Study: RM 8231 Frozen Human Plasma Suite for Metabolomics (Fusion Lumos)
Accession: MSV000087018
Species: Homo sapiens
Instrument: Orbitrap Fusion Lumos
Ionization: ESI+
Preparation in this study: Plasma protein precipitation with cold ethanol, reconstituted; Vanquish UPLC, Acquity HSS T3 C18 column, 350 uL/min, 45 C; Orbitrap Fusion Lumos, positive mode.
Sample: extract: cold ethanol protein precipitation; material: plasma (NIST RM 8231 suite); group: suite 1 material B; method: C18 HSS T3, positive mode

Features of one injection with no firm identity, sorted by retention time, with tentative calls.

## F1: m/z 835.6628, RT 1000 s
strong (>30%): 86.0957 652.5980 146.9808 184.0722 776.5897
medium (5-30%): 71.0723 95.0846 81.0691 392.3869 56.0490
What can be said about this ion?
Ion C47H93N2NaO6P+, likely [M+Na]+ of C47H93N2O6P; structure open. Likely class: Sphingolipids.
Annotated peaks: 776.5897: C44H84NNaO6P+; 652.5980: C44H78NO2+; 392.3869: C26H50NO+; 146.9808: C2H5NaO4P+; 95.0846: C7H11+; 86.0957: C5H12N+; 81.0691: C6H9+; 56.0490: C3H6N+

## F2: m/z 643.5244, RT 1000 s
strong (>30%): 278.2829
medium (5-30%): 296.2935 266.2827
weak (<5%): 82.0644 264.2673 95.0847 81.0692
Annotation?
Tentative composition C39H72NaO5+. This scan alone may not settle the call. Some main peaks are unassigned, so the spectrum may be mixed.

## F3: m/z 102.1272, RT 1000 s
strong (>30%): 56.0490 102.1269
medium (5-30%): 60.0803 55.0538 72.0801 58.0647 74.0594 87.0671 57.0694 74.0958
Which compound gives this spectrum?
Ion C6H16N+, likely [M+H]+ of C6H15N; structure open.

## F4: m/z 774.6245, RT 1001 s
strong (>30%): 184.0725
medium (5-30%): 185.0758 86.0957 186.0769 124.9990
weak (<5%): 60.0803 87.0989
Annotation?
Tentatively the lipid PC O-36:2 (C44H86NO7P, [M+H]+). The selected precursor is its M+2 isotope peak.

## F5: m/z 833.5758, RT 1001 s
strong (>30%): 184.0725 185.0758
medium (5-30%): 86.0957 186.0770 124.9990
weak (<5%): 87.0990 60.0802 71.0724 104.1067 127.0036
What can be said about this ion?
Tentative composition C47H82N2O8P+. This ion alone may not settle the call.
Annotated peaks: 184.0725: C5H15NO4P+; 124.9990: C2H6O4P+; 86.0957: C5H12N+; 60.0802: C3H10N+

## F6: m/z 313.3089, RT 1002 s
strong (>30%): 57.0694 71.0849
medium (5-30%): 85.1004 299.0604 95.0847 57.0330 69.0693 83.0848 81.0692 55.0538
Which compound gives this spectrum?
Ion C20H41O2+, likely [M+H]+ of C20H40O2; structure open. Likely class: Fatty Acyls.
Annotated peaks: 95.0847: C7H11+; 85.1004: C6H13+; 83.0848: C6H11+; 81.0692: C6H9+; 71.0849: C5H11+; 69.0693: C5H9+; 57.0694: C4H9+; 57.0330: C3H5O+; 55.0538: C4H7+
Ranked candidates for C20H40O2 [M+H]+: 0.30 ethyl stearate, CCCCCCCCCCCCCCCCCC(=O)OCC; 0.70 none of these

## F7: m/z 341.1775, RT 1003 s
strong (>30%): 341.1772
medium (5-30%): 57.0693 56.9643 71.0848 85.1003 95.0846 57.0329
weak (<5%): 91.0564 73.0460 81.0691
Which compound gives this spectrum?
Low-mass fragments fit 95.0846 C7H11+, 85.1003 C6H13+, 81.0691 C6H9+, 71.0848 C5H11+, 57.0693 C4H9+, 57.0329 C3H5O+.

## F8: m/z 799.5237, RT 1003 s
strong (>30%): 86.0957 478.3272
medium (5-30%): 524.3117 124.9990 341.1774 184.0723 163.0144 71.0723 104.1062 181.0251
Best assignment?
Low-mass fragments fit 104.1062 C5H14NO+, 86.0957 C5H12N+.

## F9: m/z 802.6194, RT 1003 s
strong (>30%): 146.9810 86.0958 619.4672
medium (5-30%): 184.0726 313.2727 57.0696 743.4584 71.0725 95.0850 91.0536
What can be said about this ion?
Tentative composition C45H87NO8P+. The selected precursor is its M+2 isotope peak.

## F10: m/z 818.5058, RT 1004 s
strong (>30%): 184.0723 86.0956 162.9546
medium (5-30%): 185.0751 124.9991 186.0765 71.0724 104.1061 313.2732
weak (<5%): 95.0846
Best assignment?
Low-mass fragments fit 104.1061 C5H14NO+, 86.0956 C5H12N+.

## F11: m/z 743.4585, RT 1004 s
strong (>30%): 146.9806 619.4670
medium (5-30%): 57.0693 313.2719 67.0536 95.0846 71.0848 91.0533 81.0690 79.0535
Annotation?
Tentative composition C41H69NaO8P+. This ion alone may not settle the call.
Annotated peaks: 619.4670: C39H64NaO4+; 313.2719: C19H37O3+; 146.9806: C2H5NaO4P+; 95.0846: C7H11+; 91.0533: C7H7+; 81.0690: C6H9+; 79.0535: C6H7+; 71.0848: C5H11+; 67.0536: C5H7+; 57.0693: C4H9+

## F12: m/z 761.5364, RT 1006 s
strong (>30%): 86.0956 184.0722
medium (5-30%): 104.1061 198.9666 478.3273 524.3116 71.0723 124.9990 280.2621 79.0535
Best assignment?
Low-mass fragments fit 104.1061 C5H14NO+, 86.0956 C5H12N+, 79.0535 C6H7+. Commonly read as 104.1061 (choline), though other structures fit.

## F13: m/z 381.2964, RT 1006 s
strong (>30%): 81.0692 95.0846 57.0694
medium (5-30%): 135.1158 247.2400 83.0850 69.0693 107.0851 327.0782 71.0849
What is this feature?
Tentative composition C21H42NaO4+. This ion alone may not settle the call.
Annotated peaks: 247.2400: C18H31+; 135.1158: C10H15+; 107.0851: C8H11+; 95.0846: C7H11+; 83.0850: C6H11+; 81.0692: C6H9+; 71.0849: C5H11+; 69.0693: C5H9+; 57.0694: C4H9+

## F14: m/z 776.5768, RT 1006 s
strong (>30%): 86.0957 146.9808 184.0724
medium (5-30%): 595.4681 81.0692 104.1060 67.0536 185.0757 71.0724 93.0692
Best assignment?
Ion C42H83NO9P+, likely [M+H]+ of C42H82NO9P; structure open. Likely class: Glycerophospholipids. This scan alone may not settle the call.
Annotated peaks: 595.4681: C39H63O4+; 184.0724: C5H15NO4P+; 104.1060: C5H14NO+; 93.0692: C7H9+; 86.0957: C5H12N+; 81.0692: C6H9+; 67.0536: C5H7+

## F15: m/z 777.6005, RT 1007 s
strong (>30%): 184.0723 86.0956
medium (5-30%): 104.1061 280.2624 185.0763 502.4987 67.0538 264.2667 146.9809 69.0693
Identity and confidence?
Low-mass fragments fit 104.1061 C5H14NO+, 86.0956 C5H12N+, 69.0693 C5H9+, 67.0538 C5H7+. Commonly read as 104.1061 (choline), though other structures fit.

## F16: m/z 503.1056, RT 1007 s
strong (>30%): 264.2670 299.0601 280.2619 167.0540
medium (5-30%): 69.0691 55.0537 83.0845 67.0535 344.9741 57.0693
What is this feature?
Likely siloxane background ion. This scan alone may not settle the call.

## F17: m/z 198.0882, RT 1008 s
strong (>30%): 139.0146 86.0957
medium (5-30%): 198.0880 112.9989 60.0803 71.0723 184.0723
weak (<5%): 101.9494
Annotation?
The ion is C6H17NO4P+.
Annotated peaks: 198.0880: precursor; 184.0723: C5H15NO4P+; 139.0146: C3H8O4P+; 112.9989: CH6O4P+; 86.0957: C5H12N+; 60.0803: C3H10N+
Ranked candidates for C6H16NO4P [M+H]+: 0.30 2-[hydroxy(methoxy)phosphoryl]oxyethyl-trimethylazanium, COP(=O)([O-])OCC[N+](C)(C)C; 0.70 none of these

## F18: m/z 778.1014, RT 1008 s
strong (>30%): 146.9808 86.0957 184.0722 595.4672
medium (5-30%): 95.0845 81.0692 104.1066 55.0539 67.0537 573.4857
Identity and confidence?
Low-mass fragments fit 104.1066 C5H14NO+, 95.0845 C7H11+, 86.0957 C5H12N+, 81.0692 C6H9+, 67.0537 C5H7+, 55.0539 C4H7+.

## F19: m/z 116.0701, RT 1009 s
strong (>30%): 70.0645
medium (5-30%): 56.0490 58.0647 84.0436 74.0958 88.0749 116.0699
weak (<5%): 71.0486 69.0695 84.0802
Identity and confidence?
[M+H]+ of C5H9NO2; best candidate, uncertain: Proline, O=C(O)C1CCCN1. Likely class: Carboxylic acids and derivatives.
Annotated peaks: 116.0699: precursor; 88.0749: C4H10NO+; 84.0436: C4H6NO+; 70.0645: C4H8N+; 58.0647: C3H8N+; 56.0490: C3H6N+
Ranked candidates for C5H9NO2 [M+H]+: 0.69 Proline, O=C(O)C1CCCN1; 0.31 none of these

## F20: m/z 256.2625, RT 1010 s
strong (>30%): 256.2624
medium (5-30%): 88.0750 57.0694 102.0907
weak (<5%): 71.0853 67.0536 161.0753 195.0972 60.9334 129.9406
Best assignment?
Tentatively 4-Dodecylmorpholine, CCCCCCCCCCCCN1CCOCC1 or a related isomer (C16H33NO, [M+H]+).
Annotated peaks: 256.2624: precursor; 102.0907: C5H12NO+; 88.0750: C4H10NO+; 71.0853: C5H11+; 67.0536: C5H7+; 57.0694: C4H9+
Ranked candidates for C16H33NO [M+H]+: 0.29 4-Dodecylmorpholine, CCCCCCCCCCCCN1CCOCC1; 0.03 4-(3-butyloctyl)morpholine, CCCCCC(CCCC)CCN1CCOCC1; 0.03 Palmitamide, CCCCCCCCCCCCCCCC(N)=O; 0.65 none of these

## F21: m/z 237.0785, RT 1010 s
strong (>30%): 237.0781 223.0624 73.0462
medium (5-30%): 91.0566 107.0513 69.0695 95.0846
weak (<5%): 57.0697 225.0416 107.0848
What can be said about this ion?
Likely siloxane background ion.

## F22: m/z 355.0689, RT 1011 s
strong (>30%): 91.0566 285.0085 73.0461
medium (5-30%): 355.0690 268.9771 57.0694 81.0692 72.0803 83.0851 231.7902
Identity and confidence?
Likely siloxane background ion.

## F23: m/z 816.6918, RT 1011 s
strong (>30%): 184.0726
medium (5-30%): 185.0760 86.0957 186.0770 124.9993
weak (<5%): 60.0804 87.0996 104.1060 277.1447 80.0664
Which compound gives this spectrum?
Tentative composition C46H95N3O6P+. This ion alone may not settle the call.
Annotated peaks: 184.0726: C5H15NO4P+; 124.9993: C2H6O4P+; 86.0957: C5H12N+

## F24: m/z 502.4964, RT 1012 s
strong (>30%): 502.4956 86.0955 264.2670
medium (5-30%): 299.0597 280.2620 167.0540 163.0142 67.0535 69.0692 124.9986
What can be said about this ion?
Ion C34H64NO+, likely [M+H-2H2O]+ of C34H67NO3; structure open.
Annotated peaks: 502.4956: precursor; 280.2620: C18H34NO+; 264.2670: C18H34N+; 86.0955: C5H12N+; 69.0692: C5H9+; 67.0535: C5H7+

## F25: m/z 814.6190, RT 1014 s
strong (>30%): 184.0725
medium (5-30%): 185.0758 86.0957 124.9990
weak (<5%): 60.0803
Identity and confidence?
Likely the lipid PC 38:3 (C46H86NO8P, [M+H]+). The selected precursor is its M+2 isotope peak.

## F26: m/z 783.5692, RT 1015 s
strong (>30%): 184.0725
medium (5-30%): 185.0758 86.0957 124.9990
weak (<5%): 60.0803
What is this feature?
Tentative composition C42H82NNaO8P+. The selected precursor is its M+1 isotope peak.

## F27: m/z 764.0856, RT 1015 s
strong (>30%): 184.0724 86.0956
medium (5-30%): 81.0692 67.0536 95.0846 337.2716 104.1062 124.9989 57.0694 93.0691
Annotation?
Low-mass fragments fit 104.1062 C5H14NO+, 95.0846 C7H11+, 93.0691 C7H9+, 86.0956 C5H12N+, 81.0692 C6H9+, 67.0536 C5H7+, 57.0694 C4H9+.

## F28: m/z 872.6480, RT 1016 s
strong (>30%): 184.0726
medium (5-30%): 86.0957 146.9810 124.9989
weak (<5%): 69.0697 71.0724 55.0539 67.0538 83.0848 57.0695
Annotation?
Tentative composition C50H92NNaO7P+. This ion alone may not settle the call.
Annotated peaks: 146.9810: C2H5NaO4P+; 86.0957: C5H12N+; 69.0697: C5H9+

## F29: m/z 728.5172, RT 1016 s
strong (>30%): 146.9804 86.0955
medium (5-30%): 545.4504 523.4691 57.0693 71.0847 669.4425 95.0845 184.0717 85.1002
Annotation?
Ion C38H76NNaO8P+, likely [M+Na]+ of C38H76NO8P; structure open. Likely class: Glycerophospholipids.
Annotated peaks: 669.4425: C35H67NaO8P+; 545.4504: C33H62NaO4+; 523.4691: C33H63O4+; 146.9804: C2H5NaO4P+; 95.0845: C7H11+; 86.0955: C5H12N+; 85.1002: C6H13+; 71.0847: C5H11+; 57.0693: C4H9+

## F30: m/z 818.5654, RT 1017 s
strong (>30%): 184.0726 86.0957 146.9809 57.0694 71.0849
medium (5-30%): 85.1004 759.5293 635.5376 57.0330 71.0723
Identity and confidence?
Tentative composition C45H82NNaO8P+.
Annotated peaks: 759.5293: C45H76O7P+; 635.5376: C39H74NO3P+•; 146.9809: C2H5NaO4P+; 86.0957: C5H12N+; 85.1004: C6H13+; 71.0849: C5H11+; 57.0694: C4H9+; 57.0330: C3H5O+

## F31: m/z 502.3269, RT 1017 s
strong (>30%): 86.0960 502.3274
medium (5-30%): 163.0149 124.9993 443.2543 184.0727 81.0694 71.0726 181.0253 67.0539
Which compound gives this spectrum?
Ion C26H49NO6P+, likely [M+H]+ of C26H48NO6P; structure open. Likely class: Glycerophospholipids.
Annotated peaks: 502.3274: precursor; 184.0727: C5H15NO4P+; 181.0253: C5H10O5P+; 163.0149: C5H8O4P+; 124.9993: C2H6O4P+; 86.0960: C5H12N+; 81.0694: C6H9+; 67.0539: C5H7+

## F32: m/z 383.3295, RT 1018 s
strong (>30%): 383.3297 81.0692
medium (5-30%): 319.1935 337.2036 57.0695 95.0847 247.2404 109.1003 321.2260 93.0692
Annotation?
Low-mass fragments fit 109.1003 C8H13+, 95.0847 C7H11+, 93.0692 C7H9+, 81.0692 C6H9+, 57.0695 C4H9+.

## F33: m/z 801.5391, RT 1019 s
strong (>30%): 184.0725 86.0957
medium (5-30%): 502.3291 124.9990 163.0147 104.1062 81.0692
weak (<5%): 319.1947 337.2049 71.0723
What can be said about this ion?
Low-mass fragments fit 104.1062 C5H14NO+, 86.0957 C5H12N+, 81.0692 C6H9+.

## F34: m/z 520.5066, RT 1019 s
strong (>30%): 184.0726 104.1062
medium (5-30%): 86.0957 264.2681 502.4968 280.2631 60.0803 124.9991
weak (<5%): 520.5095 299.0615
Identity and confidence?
Low-mass fragments fit 104.1062 C5H14NO+, 86.0957 C5H12N+, 60.0803 C3H10N+. Commonly read as 104.1062 (choline), though other structures fit.
